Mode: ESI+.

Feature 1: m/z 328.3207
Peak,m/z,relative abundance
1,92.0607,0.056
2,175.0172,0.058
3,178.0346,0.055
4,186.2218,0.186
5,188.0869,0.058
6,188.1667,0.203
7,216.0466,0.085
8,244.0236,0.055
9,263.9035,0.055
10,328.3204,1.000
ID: Tentative composition C20H42NO2+. This scan alone may not settle the call. Eluted at 310 s.

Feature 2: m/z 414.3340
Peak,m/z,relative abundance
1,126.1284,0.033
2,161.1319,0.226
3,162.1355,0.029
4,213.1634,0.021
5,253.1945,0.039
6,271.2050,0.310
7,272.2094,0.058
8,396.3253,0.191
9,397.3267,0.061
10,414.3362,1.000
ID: Likely Solasodine, CC1CCC2(NC1)OC1CC3C4CC=C5CC(O)CCC5(C)C4CCC3(C)C1C2C or a close isomer (C27H43NO2, [M+H]+). Likely class: Steroids and steroid derivatives. Confidence 0.72. Eluted at 306 s.
Possible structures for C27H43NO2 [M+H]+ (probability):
Solasodine, CC1CCC2(NC1)OC1CC3C4CC=C5CC(O)CCC5(C)C4CCC3(C)C1C2C: 40%
CC1CCC2(NC1)OC1CC3C4CCC5CCC=C(O)C5(C)C4CCC3(C)C1C2C: 6%
not listed: 54%
Peaks:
414.3362 C27H44NO2+ (precursor)
396.3253 C27H42NO+ (loss of H2O)
271.2050 C19H27O+
253.1945 C19H25+
213.1634 C16H21+
161.1319 C12H17+
126.1284 C8H16N+

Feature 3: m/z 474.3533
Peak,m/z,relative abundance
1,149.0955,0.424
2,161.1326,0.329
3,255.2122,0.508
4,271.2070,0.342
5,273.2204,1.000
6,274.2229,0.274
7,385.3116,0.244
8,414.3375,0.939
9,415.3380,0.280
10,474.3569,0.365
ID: Ion formula C29H48NO4+; adduct and structure open. Likely class: Steroids and steroid derivatives. This scan alone may not settle the call. Confidence 0.97. Eluted at 312 s.
Peaks:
474.3569 C29H48NO4+ (precursor)
414.3375 C27H44NO2+ (loss of C2H4O2)
273.2204 C19H29O+
161.1326 C12H17+
149.0955 C10H13O+

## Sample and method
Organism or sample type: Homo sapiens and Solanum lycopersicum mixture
Instrument: maXis
Material: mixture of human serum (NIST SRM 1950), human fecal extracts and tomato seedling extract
Extract: 70/30 methanol/water, SPE Oasis HLB
Serum percent: 0
Study: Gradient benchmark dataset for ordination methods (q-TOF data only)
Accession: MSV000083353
